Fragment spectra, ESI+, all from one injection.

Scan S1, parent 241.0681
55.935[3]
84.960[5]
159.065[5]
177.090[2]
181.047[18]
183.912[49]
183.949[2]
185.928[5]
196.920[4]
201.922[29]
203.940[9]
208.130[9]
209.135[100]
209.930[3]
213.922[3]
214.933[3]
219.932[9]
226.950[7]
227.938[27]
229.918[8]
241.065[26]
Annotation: Neutral losses: C2H4O2 to 181.047. Ion formula C9H14NaO6+; adduct and structure open. A better scan would help confirm this. Much of the strong signal is not assigned to this ion. Elutes at 8.6 min.

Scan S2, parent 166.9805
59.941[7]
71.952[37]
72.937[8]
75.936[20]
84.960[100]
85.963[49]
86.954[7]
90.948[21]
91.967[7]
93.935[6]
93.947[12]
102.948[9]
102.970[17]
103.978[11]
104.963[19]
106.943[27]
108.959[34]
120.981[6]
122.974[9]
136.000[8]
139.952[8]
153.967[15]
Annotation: Likely inorganic or metal-containing ion. Estimated probability 0.80. Elutes at 8.6 min.

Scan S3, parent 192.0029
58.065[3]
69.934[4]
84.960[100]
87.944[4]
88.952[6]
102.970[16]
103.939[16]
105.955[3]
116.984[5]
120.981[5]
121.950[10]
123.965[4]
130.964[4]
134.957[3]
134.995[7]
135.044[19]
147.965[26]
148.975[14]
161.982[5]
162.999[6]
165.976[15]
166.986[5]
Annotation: Likely inorganic or metal-containing ion. Estimated probability 0.80. Elutes at 8.6 min.

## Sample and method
Species: Mus musculus
Acquired on: Q Exactive HF
Material: pancreatic islets
Study: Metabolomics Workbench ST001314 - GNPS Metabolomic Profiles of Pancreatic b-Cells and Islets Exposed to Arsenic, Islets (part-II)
